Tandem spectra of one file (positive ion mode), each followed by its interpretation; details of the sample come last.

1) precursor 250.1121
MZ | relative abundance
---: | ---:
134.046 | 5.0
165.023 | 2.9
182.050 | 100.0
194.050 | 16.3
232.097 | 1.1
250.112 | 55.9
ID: Tentatively N-(3-methylbut-2-enyl)-2-methylsulfanyl-7H-purin-6-amine, CSc1nc(NCC=C(C)C)c2[nH]cnc2n1 (C11H15N5S, [M+H]+). (p = 0.61). Retention time: 7.2 min.
Peak assignments: 134.046 = C5H4N5+; 182.050 = C6H8N5S+ (C5H8 lost); 194.050 = C7H8N5S+ (C4H8 lost); 250.112 = C11H16N5S+ precursor
Possible structures for C11H15N5S [M+H]+ (probability): N-(3-methylbut-2-enyl)-2-methylsulfanyl-7H-purin-6-amine, CSc1nc(NCC=C(C)C)c2[nH]cnc2n1: 61%; none of these: 39%

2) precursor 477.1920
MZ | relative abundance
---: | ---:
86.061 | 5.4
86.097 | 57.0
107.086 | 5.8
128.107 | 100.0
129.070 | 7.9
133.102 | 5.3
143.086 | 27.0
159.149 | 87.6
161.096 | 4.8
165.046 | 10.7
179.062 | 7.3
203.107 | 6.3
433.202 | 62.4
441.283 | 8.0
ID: Low-mass fragments fit 159.149 C8H19N2O+, 143.086 C11H11+, 129.070 C10H9+, 128.107 C7H14NO+, 107.086 C8H11+, 86.097 C5H12N+, 86.061 C4H8NO+. Formula: undetermined. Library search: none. Retention time: 7.2 min.

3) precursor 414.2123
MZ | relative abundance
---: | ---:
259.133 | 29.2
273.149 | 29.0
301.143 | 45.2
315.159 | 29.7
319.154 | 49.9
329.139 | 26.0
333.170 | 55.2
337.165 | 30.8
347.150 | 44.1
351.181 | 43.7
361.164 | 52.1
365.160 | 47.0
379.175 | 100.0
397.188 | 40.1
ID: Ion C20H32NO8+, likely [M+NH4]+ of C20H28O8; structure open. (p = 0.97). Retention time: 7.2 min.
Peak assignments: 273.149 = C17H21O3+; 301.143 = C18H21O4+; 315.159 = C19H23O4+ (CH9NO4 lost); 319.154 = C18H23O5+ (C2H9NO3 lost); 329.139 = C19H21O5+ (CH11NO3 lost); 333.170 = C19H25O5+ (CH7NO3 lost); 337.165 = C18H25O6+ (C2H7NO2 lost); 347.150 = C19H23O6+ (CH9NO2 lost); 351.181 = C19H27O6+ (CH5NO2 lost); 365.160 = C19H25O7+ (CH7NO lost)

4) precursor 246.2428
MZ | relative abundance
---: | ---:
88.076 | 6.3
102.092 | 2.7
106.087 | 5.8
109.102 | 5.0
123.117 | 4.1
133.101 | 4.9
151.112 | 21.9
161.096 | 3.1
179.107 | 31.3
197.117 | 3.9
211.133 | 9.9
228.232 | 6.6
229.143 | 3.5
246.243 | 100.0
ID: Composition C14H32NO2+; not identified further. Retention time: 7.3 min.

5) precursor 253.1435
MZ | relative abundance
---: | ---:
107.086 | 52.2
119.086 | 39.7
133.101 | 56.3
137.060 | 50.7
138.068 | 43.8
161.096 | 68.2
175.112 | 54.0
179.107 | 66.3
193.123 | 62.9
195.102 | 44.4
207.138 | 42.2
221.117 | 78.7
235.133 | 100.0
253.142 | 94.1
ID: Neutral losses: H2O to 235.133, CH4O to 221.117, C2H4O2 to 193.123, C6H10O4 to 107.086. Low-mass fragments fit 161.096 C11H13O+, 119.086 C9H11+, 107.086 C8H11+. Formula: undetermined. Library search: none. Retention time: 7.3 min.

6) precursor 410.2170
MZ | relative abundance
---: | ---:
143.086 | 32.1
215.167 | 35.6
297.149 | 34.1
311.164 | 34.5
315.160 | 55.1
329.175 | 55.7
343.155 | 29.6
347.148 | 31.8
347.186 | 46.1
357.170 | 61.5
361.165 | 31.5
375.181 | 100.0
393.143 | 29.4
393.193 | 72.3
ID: Neutral losses: H2O + NH3 to 375.181. Low-mass fragments fit 143.086 C11H11+. Formula: undetermined. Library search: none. Retention time: 7.3 min.

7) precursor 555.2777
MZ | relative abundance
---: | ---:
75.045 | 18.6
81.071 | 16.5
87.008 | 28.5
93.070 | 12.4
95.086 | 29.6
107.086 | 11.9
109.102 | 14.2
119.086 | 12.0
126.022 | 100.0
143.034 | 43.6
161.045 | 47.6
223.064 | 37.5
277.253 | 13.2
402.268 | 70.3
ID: Ion C24H47N2O8S2+, likely [M+H]+ of C24H46N2O8S2; structure open. This scan alone may not settle the call. (p = 0.71). Retention time: 7.3 min.
Peak assignments: 75.045 = C3H7O2+; 81.071 = C6H9+; 87.008 = C3H3O3+; 93.070 = C7H9+; 95.086 = C7H11+; 107.086 = C8H11+; 109.102 = C8H13+; 119.086 = C9H11+; 126.022 = C2H8NO3S+; 143.034 = C6H7O4+; 161.045 = C6H9O5+; 277.253 = C19H33O+; 402.268 = C21H40NO4S+

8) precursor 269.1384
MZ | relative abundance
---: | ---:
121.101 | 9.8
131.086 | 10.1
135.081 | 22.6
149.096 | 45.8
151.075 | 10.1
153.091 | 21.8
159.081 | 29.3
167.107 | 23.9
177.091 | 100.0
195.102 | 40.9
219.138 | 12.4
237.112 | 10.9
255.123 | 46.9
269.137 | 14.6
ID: Ion C14H21O5+, likely [M+H]+ of C14H20O5; structure open. (p = 0.88). Retention time: 7.3 min.
Peak assignments: 121.101 = C9H13+; 131.086 = C10H11+; 135.081 = C9H11O+; 149.096 = C10H13O+; 151.075 = C9H11O2+; 153.091 = C9H13O2+; 159.081 = C11H11O+; 167.107 = C10H15O2+; 177.091 = C11H13O2+ (C3H8O3 lost); 195.102 = C11H15O3+ (C3H6O2 lost); 237.112 = C13H17O4+ (CH4O lost); 255.123 = C13H19O5+ (CH2 lost); 269.137 = C14H21O5+ precursor

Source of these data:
Source given for the study: environmental samples
Mass spectrometer: Q Exactive
Preparation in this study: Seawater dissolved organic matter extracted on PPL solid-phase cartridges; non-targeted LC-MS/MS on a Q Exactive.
Extract: PPL solid-phase extraction
Material: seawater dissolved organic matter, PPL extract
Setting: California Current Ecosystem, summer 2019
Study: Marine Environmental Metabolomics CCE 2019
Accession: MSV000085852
